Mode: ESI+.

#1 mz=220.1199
strong (>30%): 148.062 [C6H6N5+ (loss of C4H8O)]
medium (5-30%): 82.980 119.035 [C5H3N4+] 131.002 136.063 [C5H6N5+ (loss of C5H8O)] 149.012 149.064 160.060 220.119 [C10H14N5O+ precursor]
weak (<5%): 98.978 112.990 136.932 156.957 162.077
Which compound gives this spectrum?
[M+H]+ of C10H13N5O; a weak lead is Zeatin, CC(=CCNc1nc[nH]c2ncnc1-2)CO or something close to it. A better scan would help confirm this. Confidence 0.55. tR 21 s.
Structure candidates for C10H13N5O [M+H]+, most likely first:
- 3-ethyl-1-(7H-purin-6-yl)azetidin-3-ol, CCC1(O)CN(c2ncnc3nc[nH]c23)C1 0.11
- Zeatin, CC(=CCNc1nc[nH]c2ncnc1-2)CO 0.11
- CC1(C)OC1CNc1ncnc2nc[nH]c12 (in silico) 0.03
- not listed 0.75

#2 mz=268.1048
strong (>30%): 136.062 [C5H6N5+] 137.046 [C5H5N4O+]
medium (5-30%): 98.976 131.002 149.012 177.009
weak (<5%): 119.035 162.056
What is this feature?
[M+H]+ of C10H13N5O4; best candidate, uncertain: Adenosine, Nc1ncnc2c1ncn2C1OC(CO)C(O)C1O. Confidence 0.66. tR 24 s.
Structure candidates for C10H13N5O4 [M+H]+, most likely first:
- Adenosine, Nc1ncnc2c1ncn2C1OC(CO)C(O)C1O 0.66
- not listed 0.34

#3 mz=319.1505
strong (>30%): 171.101 259.121 [C13H15N4O2+ (loss of CH4N2O)] 261.132 277.131 [C13H17N4O3+ (loss of CH2N2)]
medium (5-30%): 84.081 [C5H10N+] 111.055 [C5H7N2O+] 131.003 132.044 [C8H6NO+] 147.045 [C9H7O2+] 157.077 [C10H9N2+] 231.078 [C12H11N2O3+ (loss of C2H8N4)] 232.082 233.137 257.105 [C13H13N4O2+ (loss of CH6N2O)] 262.133 278.131 284.116 [C14H14N5O2+ (loss of H2O + NH3)] 302.131
Annotation?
Ion formula probably C14H19N6O3+. A better scan would help confirm this. Confidence 0.71. tR 136 s.

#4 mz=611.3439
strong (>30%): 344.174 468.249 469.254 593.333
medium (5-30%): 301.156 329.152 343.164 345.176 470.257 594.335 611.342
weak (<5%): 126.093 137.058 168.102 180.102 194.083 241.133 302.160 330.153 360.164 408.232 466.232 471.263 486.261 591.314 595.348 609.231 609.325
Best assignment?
Ion C33H47N4O7+, likely [M+H]+ of C33H46N4O7; structure open. tR 170 s.

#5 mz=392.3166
strong (>30%): 109.102 [C8H13+] 147.117 [C11H15+] 149.134 [C11H17+] 151.040 [C8H7O3+] 161.133 [C12H17+] 357.280 [C24H37O2+ (loss of H2O + NH3)] 358.282 374.306 [C24H40NO2+ (loss of H2O)]
medium (5-30%): 81.071 [C6H9+] 95.088 105.070 [C8H9+] 107.087 [C8H11+] 119.086 [C9H11+] 121.103 [C9H13+] 133.102 [C10H13+] 135.118 [C10H15+] 159.118 [C12H15+] 163.149 [C12H19+] 173.134 [C13H17+] 175.150 [C13H19+] 201.162 211.149 [C16H19+] 215.182 221.153 227.069 247.171 [C16H23O2+] 261.185 [C17H25O2+] 275.201 [C18H27O2+]
Annotation?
Ion C24H42NO3+, likely [M+H]+ of C24H41NO3; structure open. Confidence 0.75. tR 195 s.
Structure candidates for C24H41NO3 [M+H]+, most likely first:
- CC(CCC(=O)O)C1CCC2C3C(O)CC4CC(N)CCC4(C)C3CCC12C 0.11
- CC(CCC(=O)O)C1CCC2C3CCC4CC(N)CCC4(C)C3CC(O)C12C 0.08
- not listed 0.81

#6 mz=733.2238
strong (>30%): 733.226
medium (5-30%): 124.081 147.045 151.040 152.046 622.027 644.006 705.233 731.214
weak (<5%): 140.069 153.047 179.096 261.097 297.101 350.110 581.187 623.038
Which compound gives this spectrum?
Ion formula probably C40H38NaO12+. This ion alone may not settle the call. tR 199 s.

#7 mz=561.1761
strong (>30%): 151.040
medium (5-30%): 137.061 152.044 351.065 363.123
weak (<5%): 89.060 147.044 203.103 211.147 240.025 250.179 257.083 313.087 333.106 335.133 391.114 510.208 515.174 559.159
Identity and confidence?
Candidate ion formulas, none certain: C26H30ClN4O8+ 0.10. tR 202 s.

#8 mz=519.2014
strong (>30%): 233.081 [C13H13O4+]
medium (5-30%): 151.039 [C8H7O3+] 151.077 [C9H11O2+] 173.060 [C11H9O2+] 175.077 [C11H11O2+] 187.076 [C12H11O2+] 205.088 [C12H13O3+] 234.085 349.143 473.195 474.198
weak (<5%): 137.060 145.066 159.081 174.064 186.069 189.092 201.091 215.074 259.097 297.114 309.111 311.128 313.105 333.110 355.116 441.167 519.195
What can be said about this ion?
Ion formula probably C30H31O8+. Confidence 0.89. tR 225 s.

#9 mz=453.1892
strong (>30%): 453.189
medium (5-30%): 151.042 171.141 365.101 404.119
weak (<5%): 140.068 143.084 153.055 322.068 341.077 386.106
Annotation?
Ion formula probably C24H30NaO7+. tR 230 s.

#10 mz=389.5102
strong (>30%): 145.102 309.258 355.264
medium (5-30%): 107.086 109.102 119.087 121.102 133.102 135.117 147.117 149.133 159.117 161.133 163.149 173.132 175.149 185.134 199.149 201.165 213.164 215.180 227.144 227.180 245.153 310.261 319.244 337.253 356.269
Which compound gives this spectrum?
Fragments with one fitting formula: 163.149 C12H19+, 161.133 C12H17+, 159.117 C12H15+, 149.133 C11H17+, 147.117 C11H15+, 145.102 C11H13+, 135.117 C10H15+, 133.102 C10H13+, 121.102 C9H13+, 109.102 C8H13+, 107.086 C8H11+. tR 237 s.

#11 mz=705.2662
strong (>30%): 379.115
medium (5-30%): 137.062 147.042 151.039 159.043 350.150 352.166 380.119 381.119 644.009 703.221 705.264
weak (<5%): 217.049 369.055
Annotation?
Candidate ion formulas, none certain: C35H40F3N2O10+ 0.81. The first would be C35H39F3N2O10 as [M+H]+. Under C35H40F3N2O10+: main product ions: 217.049 C10H8F3O2+, 151.039 C8H7O3+, 147.042 C7H6F3+, 137.062 C5H10FO3+. tR 265 s.

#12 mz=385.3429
strong (>30%): 84.082 [C5H10N+] 130.087 [C6H12NO2+]
medium (5-30%): 81.071 [C6H9+] 85.085 147.113 [C6H15N2O2+] 175.076 385.342 [C22H45N2O3+ precursor]
Annotation?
Ion C22H45N2O3+, likely [M+H]+ of C22H44N2O3; structure open. Confidence 0.98. tR 285 s.
Structure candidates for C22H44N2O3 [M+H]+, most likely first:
- Lys-C16:0, CCCCCCCCCCCCCCCC(=O)NC(CCCCN)C(=O)O 0.23
- CCC(C)CC(C)CCCCCCCCC(=O)NC(CCCCN)C(=O)O (in silico) 0.04
- not listed 0.73

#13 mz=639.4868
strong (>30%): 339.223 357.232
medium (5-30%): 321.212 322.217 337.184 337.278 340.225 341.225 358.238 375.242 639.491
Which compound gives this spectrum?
Candidate ion formulas, none certain: C36H68N2O5P+ 0.10. tR 335 s.

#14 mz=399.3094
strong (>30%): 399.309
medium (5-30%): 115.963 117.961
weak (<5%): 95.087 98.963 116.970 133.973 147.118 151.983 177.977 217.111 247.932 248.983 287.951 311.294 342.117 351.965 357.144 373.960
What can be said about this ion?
Fragments with one fitting formula: 147.118 C11H15+, 95.087 C7H11+. tR 365 s.

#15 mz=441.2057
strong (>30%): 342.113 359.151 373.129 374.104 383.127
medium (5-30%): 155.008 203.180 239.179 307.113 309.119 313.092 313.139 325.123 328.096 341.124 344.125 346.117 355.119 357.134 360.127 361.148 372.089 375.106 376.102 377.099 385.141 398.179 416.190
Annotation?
Reads as metal adduct ion. Confidence 0.50. tR 367 s.

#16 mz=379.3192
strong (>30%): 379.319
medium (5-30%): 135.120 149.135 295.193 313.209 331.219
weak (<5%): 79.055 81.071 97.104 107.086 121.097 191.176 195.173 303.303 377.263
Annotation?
Ion formula probably C22H44NaO3+. This ion alone may not settle the call. tR 416 s.

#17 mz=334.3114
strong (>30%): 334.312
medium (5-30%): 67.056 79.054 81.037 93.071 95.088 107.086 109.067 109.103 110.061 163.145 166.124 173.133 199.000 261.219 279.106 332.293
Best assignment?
Ion formula probably C22H40NO+. tR 429 s.

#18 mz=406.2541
strong (>30%): 406.253 [C30H32N+ precursor]
medium (5-30%): 196.113 [C14H14N+]
weak (<5%): 91.055 [C7H7+] 119.090
Which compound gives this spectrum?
[M+H]+ of C30H31N, probably diAMS, CC(C)(c1ccccc1)c1ccc(Nc2ccc(C(C)(C)c3ccccc3)cc2)cc1. Confidence 0.83. tR 436 s.
Structure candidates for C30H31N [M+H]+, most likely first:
- diAMS, CC(C)(c1ccccc1)c1ccc(Nc2ccc(C(C)(C)c3ccccc3)cc2)cc1 0.83
- not listed 0.17

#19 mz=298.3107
strong (>30%): 298.311 [C19H40NO+ precursor]
medium (5-30%): 102.092 [C5H12NO+] 234.906
What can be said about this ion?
Ion C19H40NO+, likely [M+H]+ of C19H39NO; structure open. A better scan would help confirm this. Confidence 0.74. tR 441 s.
Structure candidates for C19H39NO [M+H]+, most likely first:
- N-tetradecylpentanamide, CCCCCCCCCCCCCCNC(=O)CCCC 0.06
- N-methyloctadecanamide, CCCCCCCCCCCCCCCCCC(=O)NC 0.04
- not listed 0.90
